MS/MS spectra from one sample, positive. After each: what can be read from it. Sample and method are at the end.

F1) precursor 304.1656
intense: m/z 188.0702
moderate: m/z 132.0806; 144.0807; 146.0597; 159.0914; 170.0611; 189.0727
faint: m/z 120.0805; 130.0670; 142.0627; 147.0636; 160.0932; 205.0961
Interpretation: Tentatively Val-trp, CC(C)C(N)C(=O)NC(Cc1c[nH]c2ccccc12)C(=O)O or a related isomer (C16H21N3O3, [M+H]+). Class: Carboxylic acids and derivatives. Retention time: 3.8 min.
Ranked candidates for C16H21N3O3 [M+H]+: Val-trp, CC(C)C(N)C(=O)NC(Cc1c[nH]c2ccccc12)C(=O)O: 62%; 2-(2-aminopentanoylamino)-3-(1H-indol-3-yl)propanoic acid, CCCC(N)C(=O)NC(Cc1c[nH]c2ccccc12)C(=O)O: 7%; tryptophylvaline, CC(C)C(NC(=O)C(N)Cc1c[nH]c2ccccc12)C(=O)O: 4%; not listed: 27%
Assigned peaks: 120.0805 C8H10N+; 132.0806 C9H10N+; 144.0807 C10H10N+; 146.0597 C9H8NO+; 159.0914 C10H11N2+; 170.0611 C11H8NO+; 188.0702 C11H10NO2+

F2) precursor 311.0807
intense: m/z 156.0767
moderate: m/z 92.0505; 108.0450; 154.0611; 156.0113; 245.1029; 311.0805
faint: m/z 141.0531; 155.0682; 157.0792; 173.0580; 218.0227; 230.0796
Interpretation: Likely Sulfadimethoxine, COc1cc(NS(=O)(=O)c2ccc(N)cc2)nc(OC)n1 (C12H14N4O4S, [M+H]+). Class: Benzene and substituted derivatives. Retention time: 4.8 min.
Ranked candidates for C12H14N4O4S [M+H]+: Sulfadimethoxine, COc1cc(NS(=O)(=O)c2ccc(N)cc2)nc(OC)n1: 79%; sulphamoprine, COc1cc(OC)nc(NS(=O)(=O)c2ccc(N)cc2)n1: 9%; Sulfadoxine, COc1ncnc(NS(=O)(=O)c2ccc(N)cc2)c1OC: 5%; not listed: 7%
Assigned peaks: 92.0505 C6H6N+ from *c1ccc(N)cc1; 108.0450 C6H6NO+; 154.0611 C6H8N3O2+ from *Nc1cc(OC)nc(OC)n1; 156.0113 C6H6NO2S+ from *S(=O)(=O)c1ccc(N)cc1; 156.0767 C6H10N3O2+ from *Nc1cc(OC)nc(OC)n1; 218.0227 C6H8N3O4S+ from *S(=O)(=O)Nc1cc(OC)nc(OC)n1; 245.1029 C12H13N4O2+; 311.0805 C12H15N4O4S+ (precursor)

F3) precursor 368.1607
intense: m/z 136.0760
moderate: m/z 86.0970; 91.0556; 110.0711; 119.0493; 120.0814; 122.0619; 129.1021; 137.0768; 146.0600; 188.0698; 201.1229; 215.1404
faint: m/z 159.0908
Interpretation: Low-mass fragments fit 146.0600 C9H8NO+, 136.0760 C8H10NO+, 129.1021 C6H13N2O+, 120.0814 C8H10N+, 110.0711 C5H8N3+, 86.0970 C5H12N+. Formula: undetermined. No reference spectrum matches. Retention time: 3.9 min.

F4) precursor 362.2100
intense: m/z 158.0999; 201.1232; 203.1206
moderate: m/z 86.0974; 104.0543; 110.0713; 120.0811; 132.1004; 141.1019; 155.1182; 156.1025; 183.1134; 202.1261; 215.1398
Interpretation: Likely formula C16H31N3O4S ([M+H]+, ion C16H32N3O4S+). Retention time: 4.0 min.
Assigned peaks: 86.0974 C5H12N+; 110.0713 C5H8N3+; 120.0811 C8H10N+; 141.1019 C7H13N2O+; 155.1182 C8H15N2O+; 156.1025 C8H14NO2+; 158.0999 C8H16NS+; 183.1134 C9H15N2O2+; 201.1232 C9H17N2O3+; 215.1398 C10H19N2O3+

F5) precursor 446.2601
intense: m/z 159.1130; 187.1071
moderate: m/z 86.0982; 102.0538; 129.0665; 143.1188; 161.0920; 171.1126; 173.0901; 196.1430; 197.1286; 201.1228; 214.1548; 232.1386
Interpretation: Likely formula C19H35N5O7 ([M+H]+, ion C19H36N5O7+). This scan alone may not settle the call. Retention time: 3.4 min.
Ranked candidates for C19H35N5O7 [M+H]+: CC(C)CC(NC(=O)C(NC(=O)C(N)CC(N)=O)C(C)C)C(=O)NC(C(=O)O)C(C)O (in silico): 7%; CCC(C)C(NC(=O)C(NC(=O)C(N)CC(N)=O)C(C)C)C(=O)NC(C(=O)O)C(C)O (in silico): 4%; not listed: 89%
Assigned peaks: 129.0665 C5H9N2O2+; 143.1188 C7H15N2O+; 159.1130 C7H15N2O2+; 161.0920 C6H13N2O3+; 171.1126 C8H15N2O2+; 197.1286 C10H17N2O2+; 214.1548 C10H20N3O2+

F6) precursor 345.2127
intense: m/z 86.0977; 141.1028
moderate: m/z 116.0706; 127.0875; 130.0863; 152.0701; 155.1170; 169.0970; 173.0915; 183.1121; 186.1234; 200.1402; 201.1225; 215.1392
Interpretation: Likely formula C15H28N4O5 ([M+H]+, ion C15H29N4O5+). Retention time: 3.6 min.
Ranked candidates for C15H28N4O5 [M+H]+: Asn-Val-Leu, CC(C)CC(NC(=O)C(NC(=O)C(N)CC(N)=O)C(C)C)C(=O)O: 19%; Asn-Val-Ile, CCC(C)C(NC(=O)C(NC(=O)C(N)CC(N)=O)C(C)C)C(=O)O: 5%; not listed: 76%
Assigned peaks: 116.0706 C5H10NO2+; 127.0875 C6H11N2O+; 130.0863 C6H12NO2+; 141.1028 C7H13N2O+; 152.0701 C8H10NO2+; 169.0970 C8H13N2O2+; 173.0915 C7H13N2O3+; 186.1234 C8H16N3O2+; 200.1402 C9H18N3O2+; 215.1392 C10H19N2O3+

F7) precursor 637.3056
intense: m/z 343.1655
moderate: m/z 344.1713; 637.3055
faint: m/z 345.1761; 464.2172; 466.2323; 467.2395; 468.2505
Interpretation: Formula candidates: C28H46N4NaO11+ 0.09. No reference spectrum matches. Retention time: 4.8 min.

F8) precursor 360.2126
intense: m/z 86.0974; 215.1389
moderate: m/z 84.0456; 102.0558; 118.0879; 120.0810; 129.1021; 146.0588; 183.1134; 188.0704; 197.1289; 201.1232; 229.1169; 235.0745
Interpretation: Tentatively Glu-Val-Leu, CC(C)CC(NC(=O)C(NC(=O)C(N)CCC(=O)O)C(C)C)C(=O)O or a related isomer (C16H29N3O6, [M+H]+). Retention time: 3.7 min.
Ranked candidates for C16H29N3O6 [M+H]+: Glu-Val-Leu, CC(C)CC(NC(=O)C(NC(=O)C(N)CCC(=O)O)C(C)C)C(=O)O: 11%; Glu-Leu-Val, CC(C)CC(NC(=O)C(N)CCC(=O)O)C(=O)NC(C(=O)O)C(C)C: 9%; Glu-Val-Ile, CCC(C)C(NC(=O)C(NC(=O)C(N)CCC(=O)O)C(C)C)C(=O)O: 4%; Glu-Ile-Val, CCC(C)C(NC(=O)C(N)CCC(=O)O)C(=O)NC(C(=O)O)C(C)C: 4%; not listed: 72%
Assigned peaks: 86.0974 C5H12N+; 102.0558 C4H8NO2+; 120.0810 C8H10N+; 129.1021 C6H13N2O+; 183.1134 C9H15N2O2+; 188.0704 C11H10NO2+; 197.1289 C10H17N2O2+; 201.1232 C9H17N2O3+; 215.1389 C10H19N2O3+

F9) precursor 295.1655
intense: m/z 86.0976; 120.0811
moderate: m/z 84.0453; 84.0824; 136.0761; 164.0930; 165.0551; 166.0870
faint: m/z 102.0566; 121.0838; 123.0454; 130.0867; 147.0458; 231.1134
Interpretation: Likely H-Tyr-Leu-OH, CC(C)CC(NC(=O)C(N)Cc1ccc(O)cc1)C(=O)O or a close isomer (C15H22N2O4, [M+H]+). Class: Carboxylic acids and derivatives. Retention time: 3.4 min.
Assigned peaks: 84.0453 C4H6NO+; 120.0811 C8H10N+; 130.0867 C6H12NO2+; 136.0761 C8H10NO+; 164.0930 C6H14NO4+; 165.0551 C9H9O3+; 166.0870 C9H12NO2+; 231.1134 C13H15N2O2+

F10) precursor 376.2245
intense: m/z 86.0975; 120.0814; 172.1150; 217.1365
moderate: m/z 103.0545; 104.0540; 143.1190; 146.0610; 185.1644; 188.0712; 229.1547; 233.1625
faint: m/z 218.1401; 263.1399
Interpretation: Low-mass fragments fit 120.0814 C8H10N+, 103.0545 C8H7+. Formula: undetermined. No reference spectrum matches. Retention time: 4.2 min.

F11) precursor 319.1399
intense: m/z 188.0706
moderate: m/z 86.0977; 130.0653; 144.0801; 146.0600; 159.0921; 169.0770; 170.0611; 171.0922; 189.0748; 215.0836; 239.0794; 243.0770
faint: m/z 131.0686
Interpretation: Likely Asn-Trp, NC(=O)CC(N)C(=O)NC(Cc1c[nH]c2ccccc12)C(=O)O or a close isomer (C15H18N4O4, [M+H]+). Class: Carboxylic acids and derivatives. Retention time: 3.6 min.
Ranked candidates for C15H18N4O4 [M+H]+: Asn-Trp, NC(=O)CC(N)C(=O)NC(Cc1c[nH]c2ccccc12)C(=O)O: 73%; not listed: 27%
Assigned peaks: 130.0653 C9H8N+; 146.0600 C9H8NO+; 159.0921 C10H11N2+; 169.0770 C11H9N2+; 170.0611 C11H8NO+; 171.0922 C11H11N2+; 188.0706 C11H10NO2+; 243.0770 C13H11N2O3+

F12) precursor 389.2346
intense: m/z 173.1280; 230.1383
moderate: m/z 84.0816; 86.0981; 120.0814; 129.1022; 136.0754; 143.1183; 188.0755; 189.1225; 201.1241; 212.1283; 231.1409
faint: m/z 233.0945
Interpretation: Low-mass fragments fit 143.1183 C7H15N2O+, 129.1022 C6H13N2O+, 120.0814 C8H10N+. Formula: undetermined. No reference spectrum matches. Retention time: 3.9 min.

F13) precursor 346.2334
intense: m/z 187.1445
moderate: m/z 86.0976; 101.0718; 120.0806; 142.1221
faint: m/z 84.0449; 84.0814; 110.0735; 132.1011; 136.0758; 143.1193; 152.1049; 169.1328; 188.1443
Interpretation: Tentatively Thr-Leu-Ile, CCC(C)C(NC(=O)C(CC(C)C)NC(=O)C(N)C(C)O)C(=O)O or a related isomer (C16H31N3O5, [M+H]+). Class: Polypeptides. Retention time: 4.0 min.
Ranked candidates for C16H31N3O5 [M+H]+: Thr-Ile-Leu, CCC(C)C(NC(=O)C(N)C(C)O)C(=O)NC(CC(C)C)C(=O)O: 10%; Thr-Ile-Ile, CCC(C)C(NC(=O)C(NC(=O)C(N)C(C)O)C(C)CC)C(=O)O: 8%; Thr-Leu-Ile, CCC(C)C(NC(=O)C(CC(C)C)NC(=O)C(N)C(C)O)C(=O)O: 5%; Thr-Leu-Leu, CC(C)CC(NC(=O)C(CC(C)C)NC(=O)C(N)C(C)O)C(=O)O: 4%; not listed: 73%
Assigned peaks: 84.0449 C4H6NO+; 84.0814 C5H10N+; 86.0976 C5H12N+; 101.0718 C4H9N2O+; 120.0806 C8H10N+; 136.0758 C8H10NO+; 142.1221 C8H16NO+; 187.1445 C9H19N2O2+; 188.1443 C13H18N+

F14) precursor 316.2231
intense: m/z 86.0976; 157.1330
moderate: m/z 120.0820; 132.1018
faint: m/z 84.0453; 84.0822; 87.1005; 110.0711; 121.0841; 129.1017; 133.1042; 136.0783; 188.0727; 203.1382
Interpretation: Likely formula C15H29N3O4 ([M+H]+, ion C15H30N3O4+). This scan alone may not settle the call. Retention time: 4.0 min.
Ranked candidates for C15H29N3O4 [M+H]+: Leu-Ala-Leu, CC(C)CC(N)C(=O)NC(C)C(=O)NC(CC(C)C)C(=O)O: 12%; not listed: 88%
Assigned peaks: 84.0453 C4H6NO+; 86.0976 C5H12N+; 110.0711 C5H8N3+; 120.0820 C8H10N+; 129.1017 C6H13N2O+; 132.1018 C6H14NO2+; 157.1330 C8H17N2O+

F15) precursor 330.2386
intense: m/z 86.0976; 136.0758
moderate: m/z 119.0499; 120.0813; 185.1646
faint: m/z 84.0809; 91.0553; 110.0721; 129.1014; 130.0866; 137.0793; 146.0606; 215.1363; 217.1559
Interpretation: Tentatively Ile-Val-Val, CCC(C)C(N)C(=O)NC(C(=O)NC(C(=O)O)C(C)C)C(C)C or a related isomer (C16H31N3O4, [M+H]+). Retention time: 3.8 min.
Ranked candidates for C16H31N3O4 [M+H]+: Ile-Val-Val, CCC(C)C(N)C(=O)NC(C(=O)NC(C(=O)O)C(C)C)C(C)C: 17%; Leu-Val-Val, CC(C)CC(N)C(=O)NC(C(=O)NC(C(=O)O)C(C)C)C(C)C: 9%; Val-Leu-Val, CC(C)CC(NC(=O)C(N)C(C)C)C(=O)NC(C(=O)O)C(C)C: 3%; not listed: 71%
Assigned peaks: 84.0809 C5H10N+; 86.0976 C5H12N+; 91.0553 C7H7+; 110.0721 C5H8N3+; 119.0499 C8H7O+; 120.0813 C8H10N+; 130.0866 C6H12NO2+; 136.0758 C8H10NO+; 146.0606 C9H8NO+; 185.1646 C10H21N2O+; 217.1559 C10H21N2O3+

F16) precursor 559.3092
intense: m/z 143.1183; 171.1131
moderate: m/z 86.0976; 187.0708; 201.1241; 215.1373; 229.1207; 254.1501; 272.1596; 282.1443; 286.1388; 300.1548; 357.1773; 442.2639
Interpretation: Likely formula C24H42N6O9 ([M+H]+, ion C24H43N6O9+). Retention time: 3.7 min.
Assigned peaks: 86.0976 C5H12N+; 143.1183 C7H15N2O+; 171.1131 C8H15N2O2+; 201.1241 C9H17N2O3+; 229.1207 C11H13N6+; 254.1501 C12H20N3O3+; 272.1596 C10H20N6O3+•; 282.1443 C11H18N6O3+•; 286.1388 C10H18N6O4+•; 300.1548 C11H20N6O4+•; 357.1773 C15H25N4O6+

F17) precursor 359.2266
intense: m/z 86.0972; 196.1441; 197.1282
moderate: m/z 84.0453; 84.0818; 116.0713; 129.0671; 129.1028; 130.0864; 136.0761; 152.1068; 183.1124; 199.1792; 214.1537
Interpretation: Low-mass fragments fit 152.1068 C9H14NO+, 136.0761 C8H10NO+, 130.0864 C6H12NO2+, 129.1028 C6H13N2O+, 116.0713 C5H10NO2+. Formula: undetermined. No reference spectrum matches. Retention time: 3.6 min.

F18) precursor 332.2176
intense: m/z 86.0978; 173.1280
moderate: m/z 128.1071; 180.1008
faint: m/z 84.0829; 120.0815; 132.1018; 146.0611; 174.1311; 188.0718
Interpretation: Tentatively Ser-Ile-Leu, CCC(C)C(NC(=O)C(N)CO)C(=O)NC(CC(C)C)C(=O)O or a related isomer (C15H29N3O5, [M+H]+). Class: Carboxylic acids and derivatives. Retention time: 4.0 min.
Ranked candidates for C15H29N3O5 [M+H]+: Ser-Ile-Ile, CCC(C)C(NC(=O)C(NC(=O)C(N)CO)C(C)CC)C(=O)O: 16%; Ser-Ile-Leu, CCC(C)C(NC(=O)C(N)CO)C(=O)NC(CC(C)C)C(=O)O: 10%; Ser-Leu-Leu, CC(C)CC(NC(=O)C(CC(C)C)NC(=O)C(N)CO)C(=O)O: 4%; Ser-Leu-Ile, CCC(C)C(NC(=O)C(CC(C)C)NC(=O)C(N)CO)C(=O)O: 4%; not listed: 66%
Assigned peaks: 120.0815 C8H10N+; 128.1071 C7H14NO+; 132.1018 C6H14NO2+; 146.0611 C9H8NO+; 173.1280 C8H17N2O2+

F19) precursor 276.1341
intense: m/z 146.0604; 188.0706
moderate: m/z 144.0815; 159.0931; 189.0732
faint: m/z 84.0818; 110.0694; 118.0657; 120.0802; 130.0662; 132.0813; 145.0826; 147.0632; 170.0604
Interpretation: Likely Alanyl-tryptophan, CC(N)C(=O)NC(Cc1c[nH]c2ccccc12)C(=O)O or a close isomer (C14H17N3O3, [M+H]+). Class: Carboxylic acids and derivatives. Retention time: 3.6 min.
Ranked candidates for C14H17N3O3 [M+H]+: Alanyl-tryptophan, CC(N)C(=O)NC(Cc1c[nH]c2ccccc12)C(=O)O: 71%; not listed: 29%
Assigned peaks: 84.0818 C5H10N+; 118.0657 C8H8N+; 120.0802 C8H10N+; 130.0662 C9H8N+; 132.0813 C9H10N+; 144.0815 C10H10N+; 146.0604 C9H8NO+; 170.0604 C11H8NO+; 188.0706 C11H10NO2+

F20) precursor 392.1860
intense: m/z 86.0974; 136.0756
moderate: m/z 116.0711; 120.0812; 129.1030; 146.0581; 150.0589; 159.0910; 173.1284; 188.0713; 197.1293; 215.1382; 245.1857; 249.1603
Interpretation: Likely formula C16H29N3O6S ([M+H]+, ion C16H30N3O6S+). This scan alone may not settle the call. Retention time: 3.7 min.
Assigned peaks: 86.0974 C5H12N+; 116.0711 C5H10NO2+; 120.0812 C8H10N+; 129.1030 C6H13N2O+; 136.0756 C8H10NO+; 150.0589 C5H12NO2S+; 173.1284 C8H17N2O2+; 188.0713 C11H10NO2+; 197.1293 C10H17N2O2+; 245.1857 C12H25N2O3+; 249.1603 C14H21N2O2+

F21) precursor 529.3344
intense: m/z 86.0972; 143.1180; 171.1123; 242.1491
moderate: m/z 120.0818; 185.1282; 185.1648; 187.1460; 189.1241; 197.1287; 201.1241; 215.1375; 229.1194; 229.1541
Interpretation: Likely formula C24H44N6O7 ([M+H]+, ion C24H45N6O7+). Retention time: 4.2 min.
Assigned peaks: 86.0972 C5H12N+; 120.0818 C8H10N+; 143.1180 C7H15N2O+; 171.1123 C8H15N2O2+; 185.1282 C9H17N2O2+; 185.1648 C10H21N2O+; 189.1241 C8H17N2O3+; 197.1287 C10H17N2O2+; 201.1241 C9H17N2O3+; 242.1491 C9H18N6O2+•

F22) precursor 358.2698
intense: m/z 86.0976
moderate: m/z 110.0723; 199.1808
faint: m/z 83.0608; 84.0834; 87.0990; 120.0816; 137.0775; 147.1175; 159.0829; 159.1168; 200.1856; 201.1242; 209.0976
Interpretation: Tentatively Leu-Leu-Ile, CCC(C)C(NC(=O)C(CC(C)C)NC(=O)C(N)CC(C)C)C(=O)O or a related isomer (C18H35N3O4, [M+H]+). This scan alone may not settle the call. Retention time: 4.2 min.
Ranked candidates for C18H35N3O4 [M+H]+: Leu-leu-leu, CC(C)CC(N)C(=O)NC(CC(C)C)C(=O)NC(CC(C)C)C(=O)O: 12%; Leu-Leu-Ile, CCC(C)C(NC(=O)C(CC(C)C)NC(=O)C(N)CC(C)C)C(=O)O: 3%; Ile-Ile-Ile, CCC(C)C(N)C(=O)NC(C(=O)NC(C(=O)O)C(C)CC)C(C)CC: 3%; not listed: 82%
Assigned peaks: 83.0608 C4H7N2+; 86.0976 C5H12N+; 110.0723 C5H8N3+; 120.0816 C8H10N+; 147.1175 C11H15+; 159.1168 C12H15+; 199.1808 C11H23N2O+; 201.1242 C9H17N2O3+

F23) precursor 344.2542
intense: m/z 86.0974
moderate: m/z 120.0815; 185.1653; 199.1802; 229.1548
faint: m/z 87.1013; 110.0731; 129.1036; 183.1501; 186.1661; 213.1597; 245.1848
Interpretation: Tentatively Leu-Val-Ile, CCC(C)C(NC(=O)C(NC(=O)C(N)CC(C)C)C(C)C)C(=O)O or a related isomer (C17H33N3O4, [M+H]+). Class: Polypeptides. Retention time: 4.0 min.
Assigned peaks: 86.0974 C5H12N+; 120.0815 C8H10N+; 183.1501 C10H19N2O+; 185.1653 C10H21N2O+; 199.1802 C11H23N2O+; 213.1597 C11H21N2O2+; 229.1548 C11H21N2O3+

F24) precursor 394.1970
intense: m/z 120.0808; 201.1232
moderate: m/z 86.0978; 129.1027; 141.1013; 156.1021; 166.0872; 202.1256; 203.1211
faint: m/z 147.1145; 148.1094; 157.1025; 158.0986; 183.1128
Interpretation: Tentatively Leu-Asp-Phe, CC(C)CC(N)C(=O)NC(CC(=O)O)C(=O)NC(Cc1ccccc1)C(=O)O or a related isomer (C19H27N3O6, [M+H]+). Retention time: 4.1 min.
Assigned peaks: 120.0808 C8H10N+; 129.1027 C6H13N2O+; 156.1021 C8H14NO2+; 166.0872 C9H12NO2+; 183.1128 C9H15N2O2+; 201.1232 C9H17N2O3+

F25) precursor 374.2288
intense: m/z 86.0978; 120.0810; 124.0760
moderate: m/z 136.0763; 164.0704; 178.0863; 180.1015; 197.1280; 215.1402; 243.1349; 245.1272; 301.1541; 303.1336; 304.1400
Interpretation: The ion is C17H32N3O6+. This scan alone may not settle the call. Retention time: 4.0 min.
Ranked candidates for C17H31N3O6 [M+H]+: Ile-Glu-Ile, CCC(C)C(N)C(=O)NC(CCC(=O)O)C(=O)NC(C(=O)O)C(C)CC: 8%; Glu-Leu-Leu, CC(C)CC(NC(=O)C(CC(C)C)NC(=O)C(N)CCC(=O)O)C(=O)O: 7%; Leu-Glu-Leu, CC(C)CC(N)C(=O)NC(CCC(=O)O)C(=O)NC(CC(C)C)C(=O)O: 7%; Glu-Ile-Leu, CCC(C)C(NC(=O)C(N)CCC(=O)O)C(=O)NC(CC(C)C)C(=O)O: 5%; Leu-Glu-Ile, CCC(C)C(NC(=O)C(CCC(=O)O)NC(=O)C(N)CC(C)C)C(=O)O: 5%; not listed: 68%
Assigned peaks: 120.0810 C8H10N+; 124.0760 C7H10NO+; 136.0763 C8H10NO+; 164.0704 C9H10NO2+; 178.0863 C10H12NO2+; 180.1015 C10H14NO2+; 197.1280 C10H17N2O2+; 215.1402 C10H19N2O3+; 243.1349 C11H19N2O4+

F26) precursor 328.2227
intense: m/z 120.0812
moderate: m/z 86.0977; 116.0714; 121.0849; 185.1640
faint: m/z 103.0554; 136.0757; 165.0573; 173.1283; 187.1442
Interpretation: Likely formula C16H29N3O4 ([M+H]+, ion C16H30N3O4+). This scan alone may not settle the call. Retention time: 3.7 min.
Assigned peaks: 103.0554 C8H7+; 116.0714 C5H10NO2+; 120.0812 C8H10N+; 136.0757 C8H10NO+; 173.1283 C8H17N2O2+; 187.1442 C9H19N2O2+

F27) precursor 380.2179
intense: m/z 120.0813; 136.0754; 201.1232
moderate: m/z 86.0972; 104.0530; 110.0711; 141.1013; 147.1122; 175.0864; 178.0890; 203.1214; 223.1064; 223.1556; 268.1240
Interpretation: Likely formula C19H29N3O5 ([M+H]+, ion C19H30N3O5+). Retention time: 3.8 min.
Assigned peaks: 86.0972 C5H12N+; 110.0711 C5H8N3+; 120.0813 C8H10N+; 136.0754 C8H10NO+; 147.1122 C6H15N2O2+; 175.0864 C10H11N2O+; 201.1232 C9H17N2O3+

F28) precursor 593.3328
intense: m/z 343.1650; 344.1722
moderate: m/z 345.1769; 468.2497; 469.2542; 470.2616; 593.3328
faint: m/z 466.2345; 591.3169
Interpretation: Likely formula C33H44N4O6 ([M+H]+, ion C33H45N4O6+). Retention time: 4.6 min.

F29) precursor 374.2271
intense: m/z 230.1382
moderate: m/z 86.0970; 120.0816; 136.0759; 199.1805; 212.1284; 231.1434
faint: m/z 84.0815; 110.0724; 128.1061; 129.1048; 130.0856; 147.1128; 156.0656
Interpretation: Best ion formula, uncertain: C17H32N3O6+. This scan alone may not settle the call. Retention time: 3.5 min.
Ranked candidates for C17H31N3O6 [M+H]+: Ile-Ile-Glu, CCC(C)C(N)C(=O)NC(C(=O)NC(CCC(=O)O)C(=O)O)C(C)CC: 10%; Leu-Leu-Glu, CC(C)CC(N)C(=O)NC(CC(C)C)C(=O)NC(CCC(=O)O)C(=O)O: 8%; Ile-Leu-Glu, CCC(C)C(N)C(=O)NC(CC(C)C)C(=O)NC(CCC(=O)O)C(=O)O: 4%; Leu-Ile-Glu, CCC(C)C(NC(=O)C(N)CC(C)C)C(=O)NC(CCC(=O)O)C(=O)O: 3%; not listed: 75%
Assigned peaks: 84.0815 C5H10N+; 86.0970 C5H12N+; 110.0724 C5H8N3+; 120.0816 C8H10N+; 130.0856 C6H12NO2+; 136.0759 C8H10NO+; 147.1128 C6H15N2O2+; 156.0656 C7H10NO3+; 199.1805 C11H23N2O+; 212.1284 C11H18NO3+

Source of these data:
Source: Kyphosus cinerascens
Mass spectrometer: maXis
Preparation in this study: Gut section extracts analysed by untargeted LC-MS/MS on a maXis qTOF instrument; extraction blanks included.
Setting: wild-caught
Material: hindgut
Treatment: wild diet
Data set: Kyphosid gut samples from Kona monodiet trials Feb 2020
Keywords: fish, seaweed, digestion, metabolomics
Repository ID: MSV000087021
